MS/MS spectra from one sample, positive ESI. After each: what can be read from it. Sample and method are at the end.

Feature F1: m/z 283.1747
55.0548 <2>
70.0655 <4>
72.0810 <7>
73.0287 <2>
74.0606 <2>
83.0861 <2>
84.0444 <2>
84.0809 <8>
86.0965 <9>
89.0598 <100> (C4H9O2+ loss of C8H18O5)
94.9606 <2>
110.0709 <2>
111.8749 <2>
129.0930 <2>
129.1022 <9>
133.0861 <44> (C6H13O3+ loss of C6H14O4)
136.0755 <9>
177.1119 <4> (C8H17O4+ loss of C4H10O3)
178.0866 <10>
195.1127 <23>
196.1149 <3>
222.8637 <2>
237.1231 <11>
239.1499 <4>
264.0170 <18>
264.1241 <3>
265.0218 <2>
283.1730 <8> (C12H27O7+ (precursor))
[M+H]+ of C12H26O7; best candidate, uncertain: Hexaethylene glycol, OCCOCCOCCOCCOCCOCCO. RT = 1.6 min.
Ranked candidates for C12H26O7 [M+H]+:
  Hexaethylene glycol, OCCOCCOCCOCCOCCOCCO (56%)
  not listed (44%)

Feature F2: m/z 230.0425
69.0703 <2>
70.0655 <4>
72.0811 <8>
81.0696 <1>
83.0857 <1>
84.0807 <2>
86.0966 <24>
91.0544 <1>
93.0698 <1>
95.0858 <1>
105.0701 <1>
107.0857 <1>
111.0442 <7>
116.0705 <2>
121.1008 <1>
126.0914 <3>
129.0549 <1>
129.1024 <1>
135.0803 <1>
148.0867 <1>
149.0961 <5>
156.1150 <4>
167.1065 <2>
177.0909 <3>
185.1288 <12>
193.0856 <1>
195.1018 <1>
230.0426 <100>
Ion formula C10H9NNaO4+; adduct and structure open. This ion alone may not settle the call. RT = 1.7 min

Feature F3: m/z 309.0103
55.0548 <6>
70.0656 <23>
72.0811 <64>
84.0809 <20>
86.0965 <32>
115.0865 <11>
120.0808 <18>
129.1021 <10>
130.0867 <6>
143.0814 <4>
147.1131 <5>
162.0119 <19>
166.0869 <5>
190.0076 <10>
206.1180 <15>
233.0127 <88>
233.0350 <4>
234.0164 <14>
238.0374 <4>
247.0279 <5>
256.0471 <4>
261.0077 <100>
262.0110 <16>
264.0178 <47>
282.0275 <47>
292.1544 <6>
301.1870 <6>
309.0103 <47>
Mass differences fit CH4S to 261.0077. Small ions: 86.0965 C5H12N+, 84.0809 C5H10N+, 72.0811 C4H10N+, 70.0656 C4H8N+, 55.0548 C4H7+. RT = 1.6 min

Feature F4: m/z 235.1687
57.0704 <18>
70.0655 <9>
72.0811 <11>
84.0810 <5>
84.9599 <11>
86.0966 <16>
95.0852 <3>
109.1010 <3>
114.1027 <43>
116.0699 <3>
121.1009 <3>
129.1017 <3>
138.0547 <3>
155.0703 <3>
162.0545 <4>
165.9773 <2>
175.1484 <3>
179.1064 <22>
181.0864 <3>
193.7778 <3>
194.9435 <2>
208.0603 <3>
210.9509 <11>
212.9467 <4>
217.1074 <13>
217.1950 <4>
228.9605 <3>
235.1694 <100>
Mass differences fit C4H8 to 179.1064. Small ions: 121.1009 C9H13+, 109.1010 C8H13+, 95.0852 C7H11+, 86.0966 C5H12N+, 84.0810 C5H10N+, 72.0811 C4H10N+, 70.0655 C4H8N+, 57.0704 C4H9+. RT = 1.6 min

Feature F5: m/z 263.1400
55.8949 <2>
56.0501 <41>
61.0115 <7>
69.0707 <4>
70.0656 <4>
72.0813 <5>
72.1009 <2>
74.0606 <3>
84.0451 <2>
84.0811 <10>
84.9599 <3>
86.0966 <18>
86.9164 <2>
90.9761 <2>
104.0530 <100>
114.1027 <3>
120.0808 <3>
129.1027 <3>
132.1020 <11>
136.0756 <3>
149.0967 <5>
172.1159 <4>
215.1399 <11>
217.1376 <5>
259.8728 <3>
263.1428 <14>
Tentative composition C14H19N2O3+. A better scan would help confirm this. Some main peaks are unassigned, so the spectrum may be mixed. RT = 1.6 min

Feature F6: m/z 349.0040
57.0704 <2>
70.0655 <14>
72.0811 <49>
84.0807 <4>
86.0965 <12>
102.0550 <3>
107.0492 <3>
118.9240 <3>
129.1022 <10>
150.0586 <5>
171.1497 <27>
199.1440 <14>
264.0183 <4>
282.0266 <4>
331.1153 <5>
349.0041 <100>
Tentative composition C11H10N4NaO4S2+. This ion alone may not settle the call. RT = 1.6 min

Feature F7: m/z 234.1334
57.0704 <6> (C4H9+ loss of C6H11NO5)
59.0497 <1>
72.0448 <4> (C3H6NO+ loss of C7H14O4)
84.9598 <5>
85.0649 <5> (C5H9O+ loss of C5H11NO4)
86.0964 <3>
88.0394 <7> (C3H6NO2+ loss of C7H14O3)
90.0551 <2>
103.0752 <3>
104.0707 <100> (C4H10NO2+ loss of C6H10O3)
105.0739 <4>
116.0343 <2>
124.0758 <6> (C7H10NO+ loss of C3H10O4)
130.0501 <6> (C5H8NO3+ loss of C5H12O2)
142.0860 <3>
146.1175 <3>
151.0753 <4> (C9H11O2+ loss of CH9NO3)
169.0858 <2>
179.1065 <6>
184.0970 <5> (C9H14NO3+ loss of CH6O2)
197.0805 <2>
198.1125 <4> (C10H16NO3+ loss of 2 H2O)
202.1075 <12> (C9H16NO4+ loss of CH4O)
210.9504 <3>
216.1231 <10> (C10H18NO4+ loss of H2O)
217.1081 <4> (C10H17O5+ loss of NH3)
217.1951 <2>
234.1336 <13> (C10H20NO5+ (precursor))
[M+H]+ of C10H19NO5; best candidate, uncertain: Methyl pantothenate, COC(=O)CCNC(=O)C(O)C(C)(C)CO. Class: Carboxylic acids and derivatives. RT = 1.6 min.
Ranked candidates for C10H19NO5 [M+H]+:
  Methyl pantothenate, COC(=O)CCNC(=O)C(O)C(C)(C)CO (55%)
  not listed (45%)

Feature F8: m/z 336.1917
70.0656 <41> (C4H8N+)
72.0811 <14> (C4H10N+)
82.0755 <6>
83.8794 <6>
84.0810 <30> (C5H10N+)
86.0966 <40> (C5H12N+)
110.0715 <15> (C5H8N3+)
120.0824 <8>
129.1028 <14> (C6H13N2O+)
136.0760 <8> (C8H10NO+)
176.0378 <10>
243.1380 <7> (C16H19O2+ loss of CH7N3O2)
336.1914 <100> (C17H26N3O4+ (precursor))
Tentative composition C17H26N3O4+. This ion alone may not settle the call. RT = 1.6 min

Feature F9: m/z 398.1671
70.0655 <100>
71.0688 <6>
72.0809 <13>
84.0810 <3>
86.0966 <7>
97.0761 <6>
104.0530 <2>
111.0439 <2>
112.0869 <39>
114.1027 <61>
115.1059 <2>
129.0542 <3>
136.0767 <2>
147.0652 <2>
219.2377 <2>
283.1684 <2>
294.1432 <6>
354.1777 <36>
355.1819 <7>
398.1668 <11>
Mass differences fit CO2 to 354.1777. Small ions: 97.0761 C5H9N2+, 86.0966 C5H12N+, 72.0809 C4H10N+, 70.0655 C4H8N+. Formula candidates: C16H24N5O7+ (82% of fragment height). RT = 1.6 min

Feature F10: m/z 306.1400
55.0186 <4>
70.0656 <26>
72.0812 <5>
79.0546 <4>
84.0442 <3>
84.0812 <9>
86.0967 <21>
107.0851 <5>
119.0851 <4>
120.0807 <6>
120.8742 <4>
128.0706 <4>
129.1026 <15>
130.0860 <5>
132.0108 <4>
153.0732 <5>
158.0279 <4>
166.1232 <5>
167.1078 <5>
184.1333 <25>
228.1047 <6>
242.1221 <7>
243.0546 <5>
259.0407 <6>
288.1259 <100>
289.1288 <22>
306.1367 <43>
Small ions: 167.1078 C10H15O2+, 107.0851 C8H11+, 86.0967 C5H12N+, 84.0812 C5H10N+, 72.0812 C4H10N+, 70.0656 C4H8N+. RT = 1.6 min

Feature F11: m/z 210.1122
56.9653 <31>
57.0705 <8> (C4H9+ loss of C7H7NO3)
59.0497 <8> (C3H7O+ loss of C8H9NO2)
69.0702 <8> (C5H9+ loss of C6H7NO3)
81.0702 <9> (C6H9+ loss of C5H7NO3)
84.9600 <42>
86.0970 <8> (C5H12N+ loss of C6H4O3)
93.0698 <9> (C7H9+ loss of C4H7NO3)
95.0857 <10> (C7H11+ loss of C4H5NO3)
96.0445 <23> (C5H6NO+ loss of C6H10O2)
97.9914 <25>
105.0335 <64> (C7H5O+ loss of C4H11NO2)
107.0855 <8> (C8H11+ loss of C3H5NO3)
110.0601 <10> (C6H8NO+ loss of C5H8O2)
116.0020 <10>
119.0855 <10> (C9H11+ loss of C2H5NO3)
120.0808 <24> (C8H10N+ loss of C3H6O3)
122.0601 <43> (C7H8NO+ loss of C4H8O2)
135.1167 <8> (C10H15+ loss of CHNO3)
149.0605 <45> (C9H9O2+ loss of C2H7NO)
150.0665 <26>
164.0704 <26> (C9H10NO2+ loss of C2H6O)
164.1075 <9> (C10H14NO+ loss of CH2O2)
168.0767 <24>
176.9809 <8>
186.9651 <28>
203.9384 <10>
210.1128 <100> (C11H16NO3+ (precursor))
Ion C11H16NO3+, likely [M+H]+ of C11H15NO3; structure open. RT = 1.5 min

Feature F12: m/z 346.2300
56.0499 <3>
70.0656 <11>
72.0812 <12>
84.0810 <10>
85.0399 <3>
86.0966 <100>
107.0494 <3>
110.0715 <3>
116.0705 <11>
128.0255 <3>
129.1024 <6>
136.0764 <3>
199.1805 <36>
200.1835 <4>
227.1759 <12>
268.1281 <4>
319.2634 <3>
Small ions: 116.0705 C5H10NO2+, 86.0966 C5H12N+, 84.0810 C5H10N+, 72.0812 C4H10N+, 70.0656 C4H8N+. RT = 1.6 min

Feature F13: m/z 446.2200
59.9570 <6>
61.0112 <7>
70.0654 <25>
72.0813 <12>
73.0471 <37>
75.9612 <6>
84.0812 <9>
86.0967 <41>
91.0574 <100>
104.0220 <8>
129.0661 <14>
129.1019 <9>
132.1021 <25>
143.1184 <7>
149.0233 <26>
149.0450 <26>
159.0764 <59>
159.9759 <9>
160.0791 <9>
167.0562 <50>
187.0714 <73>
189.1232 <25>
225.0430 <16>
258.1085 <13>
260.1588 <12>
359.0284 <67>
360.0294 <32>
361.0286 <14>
Small ions: 159.0764 C6H11N2O3+, 143.1184 C7H15N2O+, 86.0967 C5H12N+, 84.0812 C5H10N+, 72.0813 C4H10N+, 70.0654 C4H8N+. RT = 1.6 min

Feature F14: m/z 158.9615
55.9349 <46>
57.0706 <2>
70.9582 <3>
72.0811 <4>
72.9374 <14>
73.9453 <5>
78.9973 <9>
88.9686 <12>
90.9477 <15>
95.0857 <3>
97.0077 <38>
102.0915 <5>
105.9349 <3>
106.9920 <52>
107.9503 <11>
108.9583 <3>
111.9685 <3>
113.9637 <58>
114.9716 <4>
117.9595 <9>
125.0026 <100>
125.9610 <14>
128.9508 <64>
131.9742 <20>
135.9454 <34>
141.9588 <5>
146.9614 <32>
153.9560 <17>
Reads as inorganic or metal-containing ion. RT = 1.6 min

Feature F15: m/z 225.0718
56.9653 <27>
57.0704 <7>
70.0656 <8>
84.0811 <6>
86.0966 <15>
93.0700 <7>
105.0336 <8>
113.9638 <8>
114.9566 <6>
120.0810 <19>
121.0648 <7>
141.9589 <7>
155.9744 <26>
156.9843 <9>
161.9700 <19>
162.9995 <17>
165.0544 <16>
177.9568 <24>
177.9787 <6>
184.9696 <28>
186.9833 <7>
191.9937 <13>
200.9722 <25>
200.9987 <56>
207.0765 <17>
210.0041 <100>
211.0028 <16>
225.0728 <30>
Small ions: 93.0700 C7H9+, 57.0704 C4H9+. RT = 1.6 min

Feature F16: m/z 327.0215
70.0656 <1>
84.0811 <1>
86.0965 <1>
89.0598 <5>
98.9842 <2>
133.0860 <4>
162.0122 <9> (C7H4N3S+ loss of C4H7NO4S)
177.1130 <2>
190.0071 <7>
233.0129 <66> (C9H5N4O2S+ loss of C2H6O2S)
234.0168 <8>
246.0201 <2>
247.0286 <3>
251.0234 <2>
261.0076 <100>
262.0110 <15>
264.0175 <7>
264.9846 <1>
265.9919 <1>
280.0075 <3>
281.0146 <3>
282.0284 <6>
283.1750 <5>
309.0105 <66> (C11H9N4O3S2+ loss of H2O)
310.0130 <11>
[M+H]+ of C11H10N4O4S2; best candidate, uncertain: Hirudonucleodisulfide b, CSc1c(C(O)CO)sc2nc3[nH]c(=O)[nH]c(=O)c3nc12. Class: Pteridines and derivatives. RT = 1.6 min.
Ranked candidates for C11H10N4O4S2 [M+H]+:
  Hirudonucleodisulfide b, CSc1c(C(O)CO)sc2nc3[nH]c(=O)[nH]c(=O)c3nc12 (68%)
  not listed (32%)

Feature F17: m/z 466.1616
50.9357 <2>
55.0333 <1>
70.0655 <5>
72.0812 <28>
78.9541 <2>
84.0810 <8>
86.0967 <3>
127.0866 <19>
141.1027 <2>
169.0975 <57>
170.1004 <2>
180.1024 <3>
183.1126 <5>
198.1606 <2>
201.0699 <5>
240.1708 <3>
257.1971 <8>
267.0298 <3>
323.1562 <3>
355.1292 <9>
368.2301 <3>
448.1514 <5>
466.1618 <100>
Small ions: 84.0810 C5H10N+, 72.0812 C4H10N+, 70.0655 C4H8N+. Formula candidates: C24H24N3O7+ (85% of fragment height); C19H29N3NaO7S+ (94% of fragment height). RT = 1.5 min

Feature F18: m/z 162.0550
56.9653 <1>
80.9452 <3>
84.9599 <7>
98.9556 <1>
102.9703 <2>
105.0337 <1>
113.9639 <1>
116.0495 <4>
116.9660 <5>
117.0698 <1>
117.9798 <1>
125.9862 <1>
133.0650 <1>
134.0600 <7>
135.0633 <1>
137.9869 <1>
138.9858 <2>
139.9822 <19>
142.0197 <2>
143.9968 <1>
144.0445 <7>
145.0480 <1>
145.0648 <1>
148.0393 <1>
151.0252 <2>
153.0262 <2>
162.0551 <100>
Ion C9H8NO2+, likely [M+H]+ of C9H7NO2; structure open. RT = 1.7 min

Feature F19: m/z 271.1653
55.0548 <1> (C4H7+)
70.0655 <5> (C4H8N+)
72.0811 <3> (C4H10N+ loss of C9H13NO4)
82.0655 <1> (C5H8N+ loss of C8H15NO4)
84.0810 <2> (C5H10N+ loss of C8H13NO4)
84.9598 <1>
86.0966 <6> (C5H12N+ loss of C8H11NO4)
94.0653 <4> (C6H8N+ loss of C7H15NO4)
98.0966 <1> (C6H12N+ loss of C7H11NO4)
101.0600 <1> (C5H9O2+ loss of C8H14N2O2)
120.0809 <1> (C8H10N+ loss of C5H13NO4)
126.0913 <2> (C7H12NO+ loss of C6H11NO3)
129.1021 <1> (C6H13N2O+ loss of C7H10O3)
136.0763 <4> (C8H10NO+ loss of C5H13NO3)
144.1017 <3> (C7H14NO2+ loss of C6H9NO2)
149.0601 <1> (C9H9O2+ loss of C4H14N2O2)
154.0868 <4> (C8H12NO2+ loss of C5H11NO2)
157.1086 <2>
162.0551 <1>
170.0809 <1> (C8H12NO3+ loss of C5H11NO)
171.1126 <1> (C8H15N2O2+ loss of C5H8O2)
192.9112 <1>
226.0453 <4>
230.0424 <10>
231.0457 <1>
242.1975 <1>
254.1413 <1>
271.1652 <100> (C13H23N2O4+ (precursor))
Tentative composition C13H23N2O4+. This ion alone may not settle the call. RT = 1.6 min

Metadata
Sample origin: Rattus norvegicus
MS platform: Q Exactive
Study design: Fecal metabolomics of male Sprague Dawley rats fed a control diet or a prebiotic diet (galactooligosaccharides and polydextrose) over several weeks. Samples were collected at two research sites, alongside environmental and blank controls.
Material: feces
Study: ONR RatStudy
